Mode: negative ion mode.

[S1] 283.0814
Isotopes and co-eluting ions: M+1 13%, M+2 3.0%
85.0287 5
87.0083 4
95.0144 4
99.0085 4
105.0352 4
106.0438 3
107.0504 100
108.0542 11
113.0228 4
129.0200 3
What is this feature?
Ion formula C13H15O7-; adduct and structure open. This scan alone may not settle the call. RT 176 s. Collision energy 15.
Peak formulas, by exact mass: m/z 107.0504 C7H7O-; m/z 99.0085 C4H3O3-; m/z 95.0144 C5H3O2-; m/z 87.0083 C3H3O3-; m/z 85.0287 C4H5O2-

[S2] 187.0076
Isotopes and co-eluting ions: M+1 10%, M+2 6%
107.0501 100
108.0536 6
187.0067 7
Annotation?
[M-H]- of C7H8O4S, probably p-Cresol sulfate, Cc1ccc(OS(=O)(=O)O)cc1. RT 178 s. Collision energy 15.
Peak formulas, by exact mass: m/z 187.0067 C7H7O4S- (precursor); m/z 107.0501 C7H7O- (piece *Oc1ccc(C)cc1)
Ranked candidates for C7H8O4S [M-H]-: p-Cresol sulfate, Cc1ccc(OS(=O)(=O)O)cc1 0.72; o-cresol sulfate, Cc1ccccc1OS(=O)(=O)O 0.05; something else 0.23

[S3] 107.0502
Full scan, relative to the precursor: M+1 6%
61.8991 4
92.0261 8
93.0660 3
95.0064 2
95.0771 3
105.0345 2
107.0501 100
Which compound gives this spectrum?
Ion formula C7H7O-; adduct and structure open. RT 178 s. Collision energy 15.

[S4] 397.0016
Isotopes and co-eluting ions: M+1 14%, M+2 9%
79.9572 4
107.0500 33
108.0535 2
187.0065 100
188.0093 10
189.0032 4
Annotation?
Tentative formulas, best first: C11H13N2O10S2- (100% of fragment height). RT 179 s. Collision energy 15.

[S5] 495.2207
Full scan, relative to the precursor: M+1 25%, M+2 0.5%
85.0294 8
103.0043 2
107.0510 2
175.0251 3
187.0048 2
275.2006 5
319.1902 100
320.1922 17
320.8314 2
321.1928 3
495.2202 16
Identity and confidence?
C25H35O10-; most likely C25H36O10 as [M-H]-. No structure assigned. RT 181 s. Collision energy 15.
Peak formulas, by exact mass: m/z 495.2202 C25H35O10- (precursor); m/z 319.1902 C19H27O4-; m/z 275.2006 C18H27O2-; m/z 85.0294 C4H5O2-

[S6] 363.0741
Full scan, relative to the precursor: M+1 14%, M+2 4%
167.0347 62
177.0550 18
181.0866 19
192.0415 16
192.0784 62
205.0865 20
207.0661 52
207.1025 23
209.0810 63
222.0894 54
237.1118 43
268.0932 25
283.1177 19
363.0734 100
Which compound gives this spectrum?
Best ion formula, uncertain: C14H19O9S-. RT 184 s. Collision energy 15.
Peak formulas, by exact mass: m/z 363.0734 C14H19O9S- (precursor); m/z 283.1177 C14H19O6- (loss of SO3); m/z 237.1118 C13H17O4-; m/z 209.0810 C11H13O4-; m/z 207.1025 C12H15O3-; m/z 207.0661 C11H11O4-; m/z 205.0865 C12H13O3-; m/z 181.0866 C10H13O3-; m/z 177.0550 C10H9O3-; m/z 167.0347 C8H7O4-

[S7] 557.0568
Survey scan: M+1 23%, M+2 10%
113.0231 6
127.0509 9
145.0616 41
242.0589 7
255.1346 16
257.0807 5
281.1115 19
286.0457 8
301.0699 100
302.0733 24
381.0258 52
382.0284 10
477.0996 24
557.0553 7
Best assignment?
C22H21O15S-; most likely C22H22O15S as [M-H]-. No structure assigned. RT 187 s. Collision energy 15.
Peak formulas, by exact mass: m/z 557.0553 C22H21O15S- (precursor); m/z 257.0807 C15H13O4-

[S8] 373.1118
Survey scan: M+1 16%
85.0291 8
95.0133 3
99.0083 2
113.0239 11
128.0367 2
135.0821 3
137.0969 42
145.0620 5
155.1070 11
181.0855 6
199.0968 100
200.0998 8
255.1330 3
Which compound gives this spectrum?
Best ion formula, uncertain: C16H21O10-. This scan alone may not settle the call. RT 188 s. Collision energy 15.
Peak formulas, by exact mass: m/z 199.0968 C10H15O4-; m/z 155.1070 C9H15O2-; m/z 137.0969 C9H13O-; m/z 113.0239 C5H5O3-; m/z 85.0291 C4H5O2-

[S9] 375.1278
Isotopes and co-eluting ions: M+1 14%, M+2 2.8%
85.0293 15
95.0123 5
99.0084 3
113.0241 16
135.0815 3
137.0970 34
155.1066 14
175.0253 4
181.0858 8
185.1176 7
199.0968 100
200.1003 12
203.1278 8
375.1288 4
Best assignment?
Best ion formula, uncertain: C16H23O10-. RT 190 s. Collision energy 15.
Peak formulas, by exact mass: m/z 375.1288 C16H23O10- (precursor); m/z 203.1278 C10H19O4-; m/z 199.0968 C10H15O4-; m/z 185.1176 C10H17O3-; m/z 181.0858 C10H13O3-; m/z 155.1066 C9H15O2-; m/z 137.0970 C9H13O-; m/z 113.0241 C5H5O3-; m/z 85.0293 C4H5O2-

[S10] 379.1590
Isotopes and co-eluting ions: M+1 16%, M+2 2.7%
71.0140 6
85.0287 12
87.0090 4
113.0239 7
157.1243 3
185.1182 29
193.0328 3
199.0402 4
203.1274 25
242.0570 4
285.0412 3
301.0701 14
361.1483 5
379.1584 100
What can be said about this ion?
C16H27O10-; most likely C16H28O10 as [M-H]-. No structure assigned. RT 191 s. Collision energy 15.
Peak formulas, by exact mass: m/z 379.1584 C16H27O10- (precursor); m/z 361.1483 C16H25O9- (loss of H2O); m/z 203.1274 C10H19O4-; m/z 199.0402 C12H7O3-; m/z 185.1182 C10H17O3-; m/z 157.1243 C9H17O2-; m/z 113.0239 C5H5O3-; m/z 87.0090 C3H3O3-; m/z 85.0287 C4H5O2-; m/z 71.0140 C3H3O2-

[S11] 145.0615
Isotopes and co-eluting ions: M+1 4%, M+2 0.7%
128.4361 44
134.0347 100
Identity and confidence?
Best ion formula, uncertain: C5H9N2O3-. This scan alone may not settle the call. Some main peaks are unassigned, so the spectrum may be mixed. RT 193 s. Collision energy 15.

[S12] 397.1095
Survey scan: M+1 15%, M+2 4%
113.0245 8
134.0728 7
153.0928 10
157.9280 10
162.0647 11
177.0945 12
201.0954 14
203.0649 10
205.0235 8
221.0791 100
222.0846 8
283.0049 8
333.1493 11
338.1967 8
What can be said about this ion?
Best ion formula, uncertain: C16H22NaO10-. Another ion of the same compound would help confirm this. RT 193 s. Collision energy 15.
Peak formulas, by exact mass: m/z 221.0791 C10H14NaO4-; m/z 153.0928 C9H13O2-; m/z 113.0245 C5H5O3-

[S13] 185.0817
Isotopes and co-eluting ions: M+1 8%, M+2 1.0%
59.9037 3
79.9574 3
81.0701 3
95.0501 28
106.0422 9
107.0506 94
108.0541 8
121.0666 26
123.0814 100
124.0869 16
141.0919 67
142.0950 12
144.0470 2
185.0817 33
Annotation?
C9H13O4-; most likely C9H14O4 as [M-H]-. No structure assigned. RT 195 s. Collision energy 15.
Peak formulas, by exact mass: m/z 185.0817 C9H13O4- (precursor); m/z 141.0919 C8H13O2- (loss of CO2); m/z 123.0814 C8H11O- (loss of CH2O3); m/z 121.0666 C8H9O- (loss of CH2O2 + H2O); m/z 107.0506 C7H7O- (loss of C2H6O3); m/z 95.0501 C6H7O- (loss of C3H6O3)
Ranked candidates for C9H14O4 [M-H]-: 1,1-Cyclopentanediacetic acid, O=C(O)CC1(CC(=O)O)CCCC1 0.06; 2-[3-(carboxymethyl)cyclopentyl]acetic acid, O=C(O)CC1CCC(CC(=O)O)C1 0.04; something else 0.90

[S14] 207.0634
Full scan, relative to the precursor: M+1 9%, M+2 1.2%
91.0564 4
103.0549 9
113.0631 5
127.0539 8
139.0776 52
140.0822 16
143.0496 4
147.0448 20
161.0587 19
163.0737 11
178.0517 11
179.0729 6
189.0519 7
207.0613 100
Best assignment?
Precursor loses H2O to 189.0519, CO2 to 163.0737, CH2O2 to 161.0587. RT 195 s. Collision energy 15.

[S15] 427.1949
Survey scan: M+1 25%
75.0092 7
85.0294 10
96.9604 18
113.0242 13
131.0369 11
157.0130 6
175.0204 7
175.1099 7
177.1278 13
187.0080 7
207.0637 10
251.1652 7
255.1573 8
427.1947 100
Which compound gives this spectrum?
Best ion formula, uncertain: C21H31O9-. This scan alone may not settle the call. RT 196 s. Collision energy 15.

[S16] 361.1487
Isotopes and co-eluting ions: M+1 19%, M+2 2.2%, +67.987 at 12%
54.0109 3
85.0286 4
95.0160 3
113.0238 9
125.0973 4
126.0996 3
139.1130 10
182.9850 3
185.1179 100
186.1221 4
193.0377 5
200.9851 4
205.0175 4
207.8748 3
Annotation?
Best ion formula, uncertain: C16H25O9-. This scan alone may not settle the call. RT 203 s. Collision energy 15.
Peak formulas, by exact mass: m/z 185.1179 C10H17O3-; m/z 139.1130 C9H15O-; m/z 125.0973 C8H13O-; m/z 113.0238 C5H5O3-; m/z 85.0286 C4H5O2-

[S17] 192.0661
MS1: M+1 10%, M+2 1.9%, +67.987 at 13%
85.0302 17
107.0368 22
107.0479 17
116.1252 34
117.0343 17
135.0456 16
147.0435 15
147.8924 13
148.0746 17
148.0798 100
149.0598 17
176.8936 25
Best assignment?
C10H10NO3-; most likely C10H11NO3 as [M-H]-. No structure assigned. RT 205 s. Collision energy 15.

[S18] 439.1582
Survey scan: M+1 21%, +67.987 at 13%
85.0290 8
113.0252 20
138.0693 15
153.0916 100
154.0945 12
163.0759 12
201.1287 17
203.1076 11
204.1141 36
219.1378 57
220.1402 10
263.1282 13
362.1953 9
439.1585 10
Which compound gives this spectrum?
C21H27O10-; most likely C21H28O10 as [M-H]-. No structure assigned. This scan alone may not settle the call. RT 205 s. Collision energy 15.
Peak formulas, by exact mass: m/z 439.1585 C21H27O10- (precursor); m/z 263.1282 C15H19O4-; m/z 219.1378 C14H19O2-; m/z 203.1076 C13H15O2-; m/z 201.1287 C14H17O-; m/z 163.0759 C10H11O2-; m/z 153.0916 C9H13O2-; m/z 113.0252 C5H5O3-; m/z 85.0290 C4H5O2-
Ranked candidates for C21H28O10 [M-H]-: CC(C=CC1(O)C(C)=CC(=O)CC1(C)C)=CC(=O)OC1OC(C(=O)O)C(O)C(O)C1O (in silico) 0.12; something else 0.88

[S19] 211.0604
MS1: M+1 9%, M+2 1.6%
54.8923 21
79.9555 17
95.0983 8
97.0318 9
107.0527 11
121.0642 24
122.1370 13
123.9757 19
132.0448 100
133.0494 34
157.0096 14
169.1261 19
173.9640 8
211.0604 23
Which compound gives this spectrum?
Best ion formula, uncertain: C10H11O5-. This scan alone may not settle the call. Some main peaks are unassigned, so the spectrum may be mixed. RT 206 s. Collision energy 15.

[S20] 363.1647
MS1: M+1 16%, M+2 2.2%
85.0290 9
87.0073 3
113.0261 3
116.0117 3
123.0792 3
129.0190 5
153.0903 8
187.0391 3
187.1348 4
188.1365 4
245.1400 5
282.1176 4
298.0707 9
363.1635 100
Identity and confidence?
Best ion formula, uncertain: C16H27O9-. This scan alone may not settle the call. RT 208 s. Collision energy 15.

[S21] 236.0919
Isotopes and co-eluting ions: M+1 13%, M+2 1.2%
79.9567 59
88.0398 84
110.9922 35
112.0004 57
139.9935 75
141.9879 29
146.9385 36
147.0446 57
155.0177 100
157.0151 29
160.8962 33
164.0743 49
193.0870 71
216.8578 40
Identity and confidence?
Ion formula C12H14NO4-; adduct and structure open. This scan alone may not settle the call. Some main peaks are unassigned, so the spectrum may be mixed. RT 208 s. Collision energy 15.

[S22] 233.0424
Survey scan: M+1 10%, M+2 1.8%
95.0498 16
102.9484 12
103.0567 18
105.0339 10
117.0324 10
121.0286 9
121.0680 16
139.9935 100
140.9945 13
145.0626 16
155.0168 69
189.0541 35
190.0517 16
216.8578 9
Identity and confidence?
Best ion formula, uncertain: C10H10NaO5-. Another ion of the same compound would help confirm this. Some main peaks are unassigned, so the spectrum may be mixed. RT 209 s. Collision energy 15.

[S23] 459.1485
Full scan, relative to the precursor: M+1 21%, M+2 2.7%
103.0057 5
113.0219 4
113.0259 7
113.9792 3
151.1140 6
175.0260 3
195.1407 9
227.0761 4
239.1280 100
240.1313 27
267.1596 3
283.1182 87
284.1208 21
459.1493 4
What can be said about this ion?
Best ion formula, uncertain: C20H27O12-. This scan alone may not settle the call. RT 212 s. Collision energy 15.
Peak formulas, by exact mass: m/z 459.1493 C20H27O12- (precursor); m/z 283.1182 C14H19O6-; m/z 239.1280 C13H19O4-; m/z 195.1407 C12H19O2-; m/z 151.1140 C10H15O-; m/z 113.0259 C5H5O3-

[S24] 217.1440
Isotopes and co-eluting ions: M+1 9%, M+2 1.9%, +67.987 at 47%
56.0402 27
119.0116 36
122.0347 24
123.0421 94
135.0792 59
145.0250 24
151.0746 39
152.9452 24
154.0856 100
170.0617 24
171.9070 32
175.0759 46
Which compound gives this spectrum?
Best ion formula, uncertain: C11H21O4-. Some main peaks are unassigned, so the spectrum may be mixed. RT 213 s. Collision energy 15.

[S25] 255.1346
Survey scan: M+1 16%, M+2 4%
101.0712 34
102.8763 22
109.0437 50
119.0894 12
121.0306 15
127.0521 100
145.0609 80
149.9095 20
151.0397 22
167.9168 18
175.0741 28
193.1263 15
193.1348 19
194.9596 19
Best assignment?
Best ion formula, uncertain: C12H19N2O4-. Likely class: Carboxylic acids and derivatives. RT 215 s. Collision energy 15.
Peak formulas, by exact mass: m/z 193.1348 C11H17N2O- (loss of CH2O3); m/z 175.0741 C6H11N2O4- (loss of C6H8); m/z 151.0397 C8H7O3-; m/z 145.0609 C5H9N2O3-; m/z 127.0521 C5H7N2O2-; m/z 121.0306 C7H5O2-; m/z 101.0712 C4H9N2O-

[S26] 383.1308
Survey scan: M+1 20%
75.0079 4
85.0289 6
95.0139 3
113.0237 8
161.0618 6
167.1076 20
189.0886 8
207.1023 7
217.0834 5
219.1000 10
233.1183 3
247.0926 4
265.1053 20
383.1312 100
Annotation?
C16H24NaO9-; most likely C16H26O9 as [M+Na-2H]-. No structure assigned. Another ion of the same compound would help confirm this. RT 216 s. Collision energy 15.
Peak formulas, by exact mass: m/z 383.1312 C16H24NaO9- (precursor); m/z 265.1053 C12H18NaO5-; m/z 233.1183 C14H17O3-; m/z 219.1000 C11H16NaO3-; m/z 217.0834 C11H14NaO3-; m/z 189.0886 C10H14NaO2-; m/z 167.1076 C10H15O2-; m/z 161.0618 C10H9O2-; m/z 113.0237 C5H5O3-; m/z 95.0139 C5H3O2-; m/z 85.0289 C4H5O2-; m/z 75.0079 C2H3O3-

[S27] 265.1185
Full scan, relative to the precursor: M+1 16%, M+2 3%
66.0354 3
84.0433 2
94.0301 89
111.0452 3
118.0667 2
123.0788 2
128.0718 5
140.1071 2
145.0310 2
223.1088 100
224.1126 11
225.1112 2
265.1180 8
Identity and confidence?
C13H17N2O4-; most likely C13H18N2O4 as [M-H]-. No structure assigned. RT 216 s. Collision energy 15.
Peak formulas, by exact mass: m/z 265.1180 C13H17N2O4- (precursor); m/z 223.1088 C11H15N2O3- (loss of C2H2O); m/z 128.0718 C6H10NO2-; m/z 94.0301 C5H4NO-
Ranked candidates for C13H18N2O4 [M-H]-: CC(=O)NC(CCCCn1cccc1C=O)C(=O)O (in silico) 0.19; CC(=O)NC(CCCCn1ccccc1=O)C(=O)O (in silico) 0.03; something else 0.78

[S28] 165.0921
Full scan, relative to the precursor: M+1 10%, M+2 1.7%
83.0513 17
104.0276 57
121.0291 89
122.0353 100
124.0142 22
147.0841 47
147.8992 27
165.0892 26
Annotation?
C10H13O2-; most likely C10H14O2 as [M-H]-. No structure assigned. RT 219 s. Collision energy 15.

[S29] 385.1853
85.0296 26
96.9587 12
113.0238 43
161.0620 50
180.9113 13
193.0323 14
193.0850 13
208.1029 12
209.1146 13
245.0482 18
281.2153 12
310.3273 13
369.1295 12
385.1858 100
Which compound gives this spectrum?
Best ion formula, uncertain: C19H29O8-. This scan alone may not settle the call. The spectrum may be mixed. RT 219 s. Collision energy 15.

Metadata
Mass spectrometer: Waters SYNAPT G2-S
